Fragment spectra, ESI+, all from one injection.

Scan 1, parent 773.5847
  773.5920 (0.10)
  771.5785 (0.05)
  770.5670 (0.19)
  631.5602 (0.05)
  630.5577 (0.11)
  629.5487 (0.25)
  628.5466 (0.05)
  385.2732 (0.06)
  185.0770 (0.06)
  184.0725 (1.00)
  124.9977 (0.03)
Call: Ion formula probably C43H83NO8P+. It comes off at 649 s.

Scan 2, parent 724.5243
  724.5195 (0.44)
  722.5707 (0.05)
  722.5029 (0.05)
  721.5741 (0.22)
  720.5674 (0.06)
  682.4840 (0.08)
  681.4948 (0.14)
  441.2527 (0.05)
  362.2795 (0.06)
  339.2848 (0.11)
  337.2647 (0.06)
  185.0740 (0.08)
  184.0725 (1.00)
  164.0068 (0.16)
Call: Ion formula probably C41H75NO7P+. Class: Glycerophospholipids. It comes off at 625 s.
Assigned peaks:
  m/z 724.5195 C41H75NO7P+ (precursor)
  m/z 362.2795 C19H41NO3P+
  m/z 184.0725 C5H15NO4P+

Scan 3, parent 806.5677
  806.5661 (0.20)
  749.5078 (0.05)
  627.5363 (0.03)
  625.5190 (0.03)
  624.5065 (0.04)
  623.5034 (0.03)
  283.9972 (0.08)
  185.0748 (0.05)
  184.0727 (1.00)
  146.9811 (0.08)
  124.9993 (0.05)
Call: Ion C46H81NO8P+, likely [M+H]+ of C46H80NO8P; structure open. Class: Glycerophospholipids. It comes off at 641 s.
Assigned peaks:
  m/z 749.5078 C43H74O8P+
  m/z 184.0727 C5H15NO4P+
  m/z 124.9993 C2H6O4P+

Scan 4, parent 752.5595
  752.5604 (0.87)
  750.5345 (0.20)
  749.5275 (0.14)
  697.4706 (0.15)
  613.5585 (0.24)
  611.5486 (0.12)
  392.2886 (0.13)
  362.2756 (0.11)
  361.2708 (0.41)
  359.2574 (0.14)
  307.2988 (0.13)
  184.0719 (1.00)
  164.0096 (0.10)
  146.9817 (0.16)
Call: Ion C43H79NO7P+, likely [M+H]+ of C43H78NO7P; structure open. Class: Glycerophospholipids. It comes off at 674 s.
Assigned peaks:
  m/z 752.5604 C43H79NO7P+ (precursor)
  m/z 611.5486 C38H76O3P+
  m/z 392.2886 C20H43NO4P+
  m/z 361.2708 C23H37O3+
  m/z 359.2574 C23H35O3+
  m/z 307.2988 C21H39O+
  m/z 184.0719 C5H15NO4P+
  m/z 164.0096 C4H7NO4P+

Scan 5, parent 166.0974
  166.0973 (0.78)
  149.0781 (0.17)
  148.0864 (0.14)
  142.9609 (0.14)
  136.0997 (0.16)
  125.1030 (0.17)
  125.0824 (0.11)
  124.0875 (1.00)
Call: Ion formula probably C8H12N3O+. It comes off at 654 s.

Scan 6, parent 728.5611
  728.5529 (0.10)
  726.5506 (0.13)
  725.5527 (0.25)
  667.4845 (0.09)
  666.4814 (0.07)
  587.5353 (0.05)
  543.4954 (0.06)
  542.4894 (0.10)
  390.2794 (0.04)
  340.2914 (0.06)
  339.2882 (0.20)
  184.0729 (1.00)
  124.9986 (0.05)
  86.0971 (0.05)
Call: Ion formula probably C41H79NO7P+. Class: Glycerophospholipids. It comes off at 634 s.
Assigned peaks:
  m/z 728.5529 C41H79NO7P+ (precursor)
  m/z 666.4814 C38H69NO6P+
  m/z 587.5353 C39H71O3+
  m/z 542.4894 C36H64NO2+
  m/z 390.2794 C27H36NO+
  m/z 339.2882 C21H39O3+
  m/z 184.0729 C5H15NO4P+
  m/z 124.9986 C2H6O4P+
  m/z 86.0971 C5H12N+

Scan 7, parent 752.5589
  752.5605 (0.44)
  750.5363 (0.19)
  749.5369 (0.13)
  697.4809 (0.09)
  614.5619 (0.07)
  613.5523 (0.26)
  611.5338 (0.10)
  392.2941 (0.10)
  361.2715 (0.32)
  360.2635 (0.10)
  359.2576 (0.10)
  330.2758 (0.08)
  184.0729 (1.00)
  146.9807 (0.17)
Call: Ion formula probably C43H79NO7P+. Class: Glycerophospholipids. It comes off at 671 s.
Assigned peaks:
  m/z 752.5605 C43H79NO7P+ (precursor)
  m/z 613.5523 C41H73O3+
  m/z 611.5338 C41H71O3+
  m/z 392.2941 C27H38NO+
  m/z 361.2715 C23H37O3+
  m/z 360.2635 C19H39NO3P+
  m/z 359.2576 C23H35O3+
  m/z 184.0729 C5H15NO4P+

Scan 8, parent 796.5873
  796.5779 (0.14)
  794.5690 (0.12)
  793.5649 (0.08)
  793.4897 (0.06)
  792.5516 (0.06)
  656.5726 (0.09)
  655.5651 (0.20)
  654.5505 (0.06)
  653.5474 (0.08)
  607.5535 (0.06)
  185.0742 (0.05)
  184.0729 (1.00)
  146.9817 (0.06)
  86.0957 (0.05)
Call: Ion formula probably C45H83NO8P+. Class: Glycerophospholipids. This scan alone may not settle the call. It comes off at 675 s.
Assigned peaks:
  m/z 796.5779 C45H83NO8P+ (precursor)
  m/z 656.5726 C39H79NO4P+
  m/z 655.5651 C43H75O4+
  m/z 184.0729 C5H15NO4P+
  m/z 86.0957 C5H12N+

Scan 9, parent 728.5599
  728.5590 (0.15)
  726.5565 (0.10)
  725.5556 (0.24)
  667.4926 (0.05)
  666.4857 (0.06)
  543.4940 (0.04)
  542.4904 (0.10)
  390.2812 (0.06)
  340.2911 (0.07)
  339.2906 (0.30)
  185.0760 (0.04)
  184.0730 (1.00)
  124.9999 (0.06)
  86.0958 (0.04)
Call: Ion formula probably C41H79NO7P+. It comes off at 649 s.
Assigned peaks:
  m/z 666.4857 C38H69NO6P+
  m/z 542.4904 C36H64NO2+
  m/z 339.2906 C24H37N+•
  m/z 184.0730 C5H15NO4P+
  m/z 124.9999 C2H6O4P+
  m/z 86.0958 C5H12N+

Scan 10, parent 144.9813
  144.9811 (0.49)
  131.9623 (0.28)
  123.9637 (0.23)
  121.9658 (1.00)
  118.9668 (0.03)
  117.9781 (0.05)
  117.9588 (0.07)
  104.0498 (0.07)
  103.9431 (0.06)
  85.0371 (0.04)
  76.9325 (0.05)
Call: Likely inorganic or metal-containing ion. It comes off at 645 s.

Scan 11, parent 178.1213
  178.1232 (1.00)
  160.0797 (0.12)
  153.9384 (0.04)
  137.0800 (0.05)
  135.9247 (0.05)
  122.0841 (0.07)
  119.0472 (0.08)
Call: Ion formula probably C11H16NO+. This scan alone may not settle the call. It comes off at 652 s.

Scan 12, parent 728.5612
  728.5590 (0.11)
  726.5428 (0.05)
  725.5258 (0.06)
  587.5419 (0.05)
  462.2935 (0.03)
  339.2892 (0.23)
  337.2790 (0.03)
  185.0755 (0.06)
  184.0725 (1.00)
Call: Ion formula C41H79NO7P+; adduct and structure open. Class: Glycerophospholipids. This scan alone may not settle the call. It comes off at 630 s.
Assigned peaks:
  m/z 728.5590 C41H79NO7P+ (precursor)
  m/z 339.2892 C21H39O3+
  m/z 184.0725 C5H15NO4P+

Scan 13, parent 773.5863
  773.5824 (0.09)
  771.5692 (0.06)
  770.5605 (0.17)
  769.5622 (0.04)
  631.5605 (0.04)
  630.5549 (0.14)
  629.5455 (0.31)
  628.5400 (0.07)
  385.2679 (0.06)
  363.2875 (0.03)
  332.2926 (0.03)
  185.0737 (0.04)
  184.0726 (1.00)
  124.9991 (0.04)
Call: Ion formula probably C43H83NO8P+. It comes off at 635 s.

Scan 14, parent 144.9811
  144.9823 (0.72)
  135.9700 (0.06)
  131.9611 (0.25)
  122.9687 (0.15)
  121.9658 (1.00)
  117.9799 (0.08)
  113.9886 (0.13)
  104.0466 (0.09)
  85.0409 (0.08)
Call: Likely inorganic or metal-containing ion. It comes off at 643 s.

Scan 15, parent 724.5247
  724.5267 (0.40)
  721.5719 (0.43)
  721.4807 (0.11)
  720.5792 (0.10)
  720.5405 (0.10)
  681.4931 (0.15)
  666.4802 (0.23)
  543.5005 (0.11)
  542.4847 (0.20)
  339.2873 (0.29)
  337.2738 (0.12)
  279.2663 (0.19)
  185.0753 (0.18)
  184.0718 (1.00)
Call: Ion formula probably C41H75NO7P+. It comes off at 632 s.
Assigned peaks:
  m/z 724.5267 C41H75NO7P+ (precursor)
  m/z 666.4802 C38H69NO6P+
  m/z 339.2873 C21H39O3+
  m/z 337.2738 C21H37O3+
  m/z 279.2663 C19H35O+
  m/z 184.0718 C5H15NO4P+

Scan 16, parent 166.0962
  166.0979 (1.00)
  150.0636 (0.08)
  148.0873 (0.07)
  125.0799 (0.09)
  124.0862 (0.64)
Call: Ion formula probably C8H12N3O+. This scan alone may not settle the call. It comes off at 653 s.
Assigned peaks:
  m/z 166.0979 C8H12N3O+ (precursor)
  m/z 148.0873 C8H10N3+
  m/z 124.0862 C6H10N3+

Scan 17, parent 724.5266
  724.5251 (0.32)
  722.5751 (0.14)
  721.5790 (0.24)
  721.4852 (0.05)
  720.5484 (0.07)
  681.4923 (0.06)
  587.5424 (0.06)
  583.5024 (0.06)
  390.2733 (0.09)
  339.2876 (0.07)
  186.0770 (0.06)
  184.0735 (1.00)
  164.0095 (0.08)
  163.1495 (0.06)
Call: Ion formula probably C41H75NO7P+. It comes off at 624 s.
Assigned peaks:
  m/z 724.5251 C41H75NO7P+ (precursor)
  m/z 583.5024 C39H67O3+
  m/z 390.2733 C20H41NO4P+
  m/z 339.2876 C21H39O3+
  m/z 184.0735 C5H15NO4P+
  m/z 164.0095 C4H7NO4P+

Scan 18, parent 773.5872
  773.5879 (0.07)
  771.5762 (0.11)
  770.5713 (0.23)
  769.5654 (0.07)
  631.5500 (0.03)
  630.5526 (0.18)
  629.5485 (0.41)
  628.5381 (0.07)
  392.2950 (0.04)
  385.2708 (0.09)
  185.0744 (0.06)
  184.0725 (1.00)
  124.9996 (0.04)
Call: Ion formula probably C43H83NO8P+. It comes off at 659 s.

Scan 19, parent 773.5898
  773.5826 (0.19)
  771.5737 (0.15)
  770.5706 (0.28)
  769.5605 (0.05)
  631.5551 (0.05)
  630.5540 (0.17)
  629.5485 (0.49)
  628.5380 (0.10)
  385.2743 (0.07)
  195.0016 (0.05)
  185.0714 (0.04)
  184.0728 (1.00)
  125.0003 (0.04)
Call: Ion formula probably C43H83NO8P+. It comes off at 653 s.

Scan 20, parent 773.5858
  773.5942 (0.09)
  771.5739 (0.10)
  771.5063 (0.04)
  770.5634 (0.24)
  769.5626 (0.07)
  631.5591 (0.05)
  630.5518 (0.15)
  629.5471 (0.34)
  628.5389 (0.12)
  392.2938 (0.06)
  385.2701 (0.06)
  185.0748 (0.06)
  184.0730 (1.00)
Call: Ion formula probably C43H83NO8P+. It comes off at 634 s.

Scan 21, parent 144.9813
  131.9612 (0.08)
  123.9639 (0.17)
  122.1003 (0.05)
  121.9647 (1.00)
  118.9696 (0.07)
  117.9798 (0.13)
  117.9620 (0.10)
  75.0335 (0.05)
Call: Likely inorganic or metal-containing ion. It comes off at 640 s.

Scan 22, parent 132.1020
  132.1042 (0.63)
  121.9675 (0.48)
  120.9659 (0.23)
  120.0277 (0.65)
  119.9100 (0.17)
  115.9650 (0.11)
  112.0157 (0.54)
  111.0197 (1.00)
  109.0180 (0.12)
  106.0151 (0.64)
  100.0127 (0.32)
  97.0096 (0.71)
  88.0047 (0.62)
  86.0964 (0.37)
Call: Neutral losses: CH2O2 to 86.0964. Small ions: 86.0964 C5H12N+. Possible markers: 86.0964 (leucine or isoleucine immonium). It comes off at 632 s.

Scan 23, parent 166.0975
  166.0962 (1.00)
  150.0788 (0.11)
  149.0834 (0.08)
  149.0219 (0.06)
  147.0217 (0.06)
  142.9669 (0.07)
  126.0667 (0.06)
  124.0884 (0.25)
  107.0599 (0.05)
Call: Ion formula C8H12N3O+; adduct and structure open. This scan alone may not settle the call. It comes off at 662 s.

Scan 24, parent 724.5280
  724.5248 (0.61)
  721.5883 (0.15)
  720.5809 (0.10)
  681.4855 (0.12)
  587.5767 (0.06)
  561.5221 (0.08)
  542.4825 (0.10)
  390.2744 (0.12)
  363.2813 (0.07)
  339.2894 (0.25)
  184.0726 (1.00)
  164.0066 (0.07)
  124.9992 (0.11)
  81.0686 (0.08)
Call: Ion formula probably C41H75NO7P+. Class: Glycerophospholipids. It comes off at 631 s.
Assigned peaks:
  m/z 724.5248 C41H75NO7P+ (precursor)
  m/z 681.4855 C39H70O7P+
  m/z 587.5767 C40H75O2+
  m/z 561.5221 C37H69O3+
  m/z 390.2744 C20H41NO4P+
  m/z 339.2894 C21H39O3+
  m/z 184.0726 C5H15NO4P+
  m/z 124.9992 C2H6O4P+
  m/z 81.0686 C6H9+

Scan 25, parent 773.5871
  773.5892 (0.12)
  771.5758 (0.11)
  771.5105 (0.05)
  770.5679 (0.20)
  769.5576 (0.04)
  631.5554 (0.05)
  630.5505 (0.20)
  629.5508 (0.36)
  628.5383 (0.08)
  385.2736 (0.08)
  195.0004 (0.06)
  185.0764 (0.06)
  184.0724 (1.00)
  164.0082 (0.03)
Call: Ion formula probably C43H83NO8P+. It comes off at 655 s.

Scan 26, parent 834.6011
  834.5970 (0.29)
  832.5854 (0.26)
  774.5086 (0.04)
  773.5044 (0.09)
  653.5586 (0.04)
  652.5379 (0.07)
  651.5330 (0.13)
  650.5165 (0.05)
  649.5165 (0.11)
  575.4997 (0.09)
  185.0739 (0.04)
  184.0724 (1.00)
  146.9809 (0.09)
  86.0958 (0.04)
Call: Probably PC 40:6, C48H84NO8P, as [M+H]+. It comes off at 667 s.
Assigned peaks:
  m/z 834.5970 C48H85NO8P+ (precursor)
  m/z 575.4997 C37H67O4+
  m/z 184.0724 C5H15NO4P+

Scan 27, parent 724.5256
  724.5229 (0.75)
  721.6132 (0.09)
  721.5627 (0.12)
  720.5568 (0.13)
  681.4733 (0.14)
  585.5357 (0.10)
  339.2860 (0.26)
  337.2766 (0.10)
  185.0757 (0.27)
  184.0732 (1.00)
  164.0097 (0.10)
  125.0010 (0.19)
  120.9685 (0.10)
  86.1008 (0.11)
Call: Ion C41H75NO7P+, likely [M+H]+ of C41H74NO7P; structure open. Class: Glycerophospholipids. It comes off at 628 s.
Assigned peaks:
  m/z 724.5229 C41H75NO7P+ (precursor)
  m/z 681.4733 C38H68NO7P+•
  m/z 339.2860 C21H39O3+
  m/z 337.2766 C24H35N+•
  m/z 184.0732 C5H15NO4P+
  m/z 164.0097 C4H7NO4P+
  m/z 120.9685 C2H2O4P+

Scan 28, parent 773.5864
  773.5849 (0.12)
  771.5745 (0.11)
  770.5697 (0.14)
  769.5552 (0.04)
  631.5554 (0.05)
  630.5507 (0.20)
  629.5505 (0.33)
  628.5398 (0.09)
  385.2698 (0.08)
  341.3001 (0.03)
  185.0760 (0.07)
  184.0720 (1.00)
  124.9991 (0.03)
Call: Ion formula probably C43H83NO8P+. It comes off at 654 s.

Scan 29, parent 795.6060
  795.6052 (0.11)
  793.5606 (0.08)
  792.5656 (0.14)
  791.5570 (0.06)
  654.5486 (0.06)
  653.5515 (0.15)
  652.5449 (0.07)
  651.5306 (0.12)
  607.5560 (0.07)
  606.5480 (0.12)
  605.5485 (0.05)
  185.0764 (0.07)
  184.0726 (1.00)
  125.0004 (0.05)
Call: Probably PC O-38:5, C46H84NO7P, as [M+H]+. The selected precursor is its M+1 isotope peak. It comes off at 627 s.

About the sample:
Source: Mus musculus
Mass spectrometer: maXis
Run details: health: autism spectrum disorder model
Data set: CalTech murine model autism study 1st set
